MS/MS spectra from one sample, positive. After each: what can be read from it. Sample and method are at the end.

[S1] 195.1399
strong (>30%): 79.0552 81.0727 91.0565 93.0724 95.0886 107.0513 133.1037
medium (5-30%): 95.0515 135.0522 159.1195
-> Mass differences fit 2 H2O to 159.1195. Fragments with one fitting formula: 79.0552 C6H7+. Formula: undetermined. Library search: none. tR 3.0 min.

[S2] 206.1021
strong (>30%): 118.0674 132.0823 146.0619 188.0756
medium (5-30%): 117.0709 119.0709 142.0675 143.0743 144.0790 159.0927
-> Fragments with one fitting formula: 132.0823 C9H10N+, 117.0709 C9H9+. Formula: undetermined. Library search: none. tR 1.7 min.

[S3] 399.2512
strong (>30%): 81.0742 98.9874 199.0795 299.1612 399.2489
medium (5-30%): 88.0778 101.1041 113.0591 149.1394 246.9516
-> Tentatively Tri(butoxyethyl)phosphate, CCCCOCCOP(=O)(OCCOCCCC)OCCOCCCC or a related isomer (C18H39O7P, [M+H]+). tR 3.0 min.

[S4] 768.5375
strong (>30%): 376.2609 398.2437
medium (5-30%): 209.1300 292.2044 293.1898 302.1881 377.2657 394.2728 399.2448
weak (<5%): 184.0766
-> Best ion formula, uncertain: C42H70N7O6+. Another ion of the same compound would help confirm this. tR 2.7 min.
Assigned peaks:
- m/z 184.0766 C12H10NO+
- m/z 209.1300 C11H17N2O2+
- m/z 293.1898 C21H25O+
- m/z 302.1881 C17H24N3O2+
- m/z 376.2609 C21H34N3O3+

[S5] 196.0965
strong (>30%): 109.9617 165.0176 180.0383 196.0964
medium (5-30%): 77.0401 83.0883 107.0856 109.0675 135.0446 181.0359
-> Best ion formula, uncertain: C10H14NO3+. This scan alone may not settle the call. Some main peaks are unassigned, so the spectrum may be mixed. tR 2.3 min.

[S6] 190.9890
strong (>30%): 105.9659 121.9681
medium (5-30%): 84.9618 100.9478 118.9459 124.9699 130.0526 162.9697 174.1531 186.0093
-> Formula: undetermined. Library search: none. tR 0.4 min.

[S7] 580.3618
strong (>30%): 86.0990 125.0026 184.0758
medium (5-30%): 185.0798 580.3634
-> Likely formula C28H54NO9P ([M+H]+, ion C28H55NO9P+). Class: Glycerophospholipids. tR 2.8 min.
Assigned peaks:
- m/z 184.0758 C12H10NO+
- m/z 580.3634 C28H55NO9P+ precursor

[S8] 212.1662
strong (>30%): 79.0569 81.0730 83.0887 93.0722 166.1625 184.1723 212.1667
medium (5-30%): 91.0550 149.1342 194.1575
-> Best ion formula, uncertain: C12H22NO2+. This scan alone may not settle the call. Some main peaks are unassigned, so the spectrum may be mixed. tR 2.4 min.

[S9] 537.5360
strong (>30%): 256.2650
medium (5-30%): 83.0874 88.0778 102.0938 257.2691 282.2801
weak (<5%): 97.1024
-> Candidate ion formulas, none certain: C34H69N2O2+ 0.35. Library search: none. tR 3.5 min.

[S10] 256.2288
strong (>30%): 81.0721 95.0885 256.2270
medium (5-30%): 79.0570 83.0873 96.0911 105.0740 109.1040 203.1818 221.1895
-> Best ion formula, uncertain: C15H30NO2+. This scan alone may not settle the call. Some main peaks are unassigned, so the spectrum may be mixed. tR 2.7 min.

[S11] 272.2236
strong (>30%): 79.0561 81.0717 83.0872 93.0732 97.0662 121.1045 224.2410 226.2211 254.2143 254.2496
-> Best ion formula, uncertain: C15H30NO3+. Another ion of the same compound would help confirm this. Some main peaks are unassigned, so the spectrum may be mixed. tR 2.5 min.

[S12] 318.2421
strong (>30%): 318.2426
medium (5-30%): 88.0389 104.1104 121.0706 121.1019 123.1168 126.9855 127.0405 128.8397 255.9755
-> Best ion formula, uncertain: C20H32NO2+. tR 2.8 min.

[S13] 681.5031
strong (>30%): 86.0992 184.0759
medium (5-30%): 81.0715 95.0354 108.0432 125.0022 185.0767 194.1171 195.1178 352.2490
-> Formula: undetermined. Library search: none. tR 3.1 min.

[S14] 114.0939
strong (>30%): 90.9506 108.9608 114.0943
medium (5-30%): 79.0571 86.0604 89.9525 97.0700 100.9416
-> Mass differences fit H2O + NH3 to 79.0571. Formula: undetermined. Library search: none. tR 2.3 min.

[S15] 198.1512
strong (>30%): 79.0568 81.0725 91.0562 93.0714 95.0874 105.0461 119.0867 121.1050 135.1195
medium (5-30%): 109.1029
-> Formula: undetermined. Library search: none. tR 3.0 min.

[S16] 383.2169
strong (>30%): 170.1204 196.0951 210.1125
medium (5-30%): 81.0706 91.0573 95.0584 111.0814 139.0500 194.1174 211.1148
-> Fragments with one fitting formula: 111.0814 C7H11O+, 81.0706 C6H9+. Formula: undetermined. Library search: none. tR 2.3 min.

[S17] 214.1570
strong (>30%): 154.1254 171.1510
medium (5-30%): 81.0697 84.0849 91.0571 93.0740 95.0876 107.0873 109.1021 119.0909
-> Best ion formula, uncertain: C10H20N3O2+. The call may need more than this one scan. Some main peaks are unassigned, so the spectrum may be mixed. tR 2.3 min.

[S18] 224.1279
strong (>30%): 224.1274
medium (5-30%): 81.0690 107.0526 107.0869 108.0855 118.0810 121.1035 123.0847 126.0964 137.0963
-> Best ion formula, uncertain: C12H18NO3+. tR 2.3 min.

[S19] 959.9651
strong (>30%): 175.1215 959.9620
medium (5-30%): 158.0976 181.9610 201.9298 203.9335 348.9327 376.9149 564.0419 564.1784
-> Fragments with one fitting formula: 158.0976 C11H12N+. Formula: undetermined. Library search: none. tR 0.3 min.

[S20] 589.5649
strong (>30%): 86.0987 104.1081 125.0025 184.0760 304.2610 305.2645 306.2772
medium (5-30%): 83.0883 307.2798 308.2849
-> Fragments with one fitting formula: 104.1081 C5H14NO+. Formula: undetermined. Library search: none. tR 3.7 min.

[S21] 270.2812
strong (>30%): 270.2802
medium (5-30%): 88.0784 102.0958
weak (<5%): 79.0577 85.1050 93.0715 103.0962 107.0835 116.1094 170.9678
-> Formula: undetermined. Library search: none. tR 3.5 min.

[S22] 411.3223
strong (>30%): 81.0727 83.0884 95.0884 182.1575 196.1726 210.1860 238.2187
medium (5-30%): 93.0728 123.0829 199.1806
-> Formula: undetermined. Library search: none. tR 2.6 min.

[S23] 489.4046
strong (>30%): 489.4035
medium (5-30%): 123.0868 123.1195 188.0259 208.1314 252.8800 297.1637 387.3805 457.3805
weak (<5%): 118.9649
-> Mass differences fit CH4O to 457.3805. Formula: undetermined. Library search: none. tR 3.6 min.

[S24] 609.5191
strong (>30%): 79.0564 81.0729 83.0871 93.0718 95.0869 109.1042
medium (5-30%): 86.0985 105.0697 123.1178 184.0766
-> Fragments with one fitting formula: 123.1178 C9H15+, 105.0697 C8H9+, 95.0869 C7H11+. Formula: undetermined. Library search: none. tR 3.2 min.

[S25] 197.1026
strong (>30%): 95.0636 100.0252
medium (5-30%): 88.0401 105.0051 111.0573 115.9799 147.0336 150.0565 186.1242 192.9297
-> Best ion formula, uncertain: C6H14N4NaO2+. Another ion of the same compound would help confirm this. Some main peaks are unassigned, so the spectrum may be mixed. tR 0.3 min.

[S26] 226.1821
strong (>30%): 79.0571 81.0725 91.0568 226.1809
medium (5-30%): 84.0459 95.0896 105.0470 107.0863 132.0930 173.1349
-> Composition C13H24NO2+; not identified further. This scan alone may not settle the call. Some main peaks are unassigned, so the spectrum may be mixed. tR 3.6 min.

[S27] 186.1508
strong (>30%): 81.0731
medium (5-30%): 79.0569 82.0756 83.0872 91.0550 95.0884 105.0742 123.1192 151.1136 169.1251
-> Mass differences fit NH3 to 169.1251. Formula: undetermined. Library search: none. tR 2.4 min.

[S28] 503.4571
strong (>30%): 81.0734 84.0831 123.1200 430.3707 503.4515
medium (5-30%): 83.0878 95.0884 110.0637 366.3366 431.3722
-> Formula: undetermined. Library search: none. tR 3.4 min.

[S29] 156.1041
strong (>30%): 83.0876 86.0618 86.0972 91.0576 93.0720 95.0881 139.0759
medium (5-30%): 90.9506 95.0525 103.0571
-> Fragments with one fitting formula: 86.0972 C5H12N+. Formula: undetermined. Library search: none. tR 2.3 min.

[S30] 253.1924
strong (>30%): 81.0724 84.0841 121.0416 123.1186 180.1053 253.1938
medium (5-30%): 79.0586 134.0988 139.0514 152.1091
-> Formula: undetermined. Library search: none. tR 2.2 min.

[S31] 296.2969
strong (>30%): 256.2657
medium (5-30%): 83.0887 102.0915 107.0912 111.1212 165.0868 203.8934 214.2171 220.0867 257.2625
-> Best ion formula, uncertain: C19H38NO+. This scan alone may not settle the call. tR 3.6 min.
Assigned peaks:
- m/z 102.0915 C5H12NO+ (loss of C14H26)
- m/z 214.2171 C13H28NO+ (loss of C6H10)
- m/z 256.2657 C16H34NO+ (loss of C3H4)

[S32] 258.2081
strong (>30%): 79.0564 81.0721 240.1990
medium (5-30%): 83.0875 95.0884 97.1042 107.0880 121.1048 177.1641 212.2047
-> Best ion formula, uncertain: C14H28NO3+. This scan alone may not settle the call. Some main peaks are unassigned, so the spectrum may be mixed. tR 2.5 min.

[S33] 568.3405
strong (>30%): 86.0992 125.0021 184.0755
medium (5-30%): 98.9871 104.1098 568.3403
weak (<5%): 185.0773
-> A weak lead: LPC 22:6, C30H50NO7P, [M+H]+. tR 2.7 min.
Assigned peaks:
- m/z 184.0755 C12H10NO+
- m/z 568.3403 C30H51NO7P+ precursor

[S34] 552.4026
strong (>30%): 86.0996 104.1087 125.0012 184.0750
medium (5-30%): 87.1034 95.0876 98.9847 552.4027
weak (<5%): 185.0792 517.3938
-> Likely formula C28H58NO7P ([M+H]+, ion C28H59NO7P+). Class: Glycerophospholipids. tR 3.2 min.
Assigned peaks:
- m/z 98.9847 H4O4P+
- m/z 125.0012 C2H6O4P+
- m/z 552.4027 C28H59NO7P+ precursor

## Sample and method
Species: Mus musculus
MS platform: maXis
Material: ear tissue
Study: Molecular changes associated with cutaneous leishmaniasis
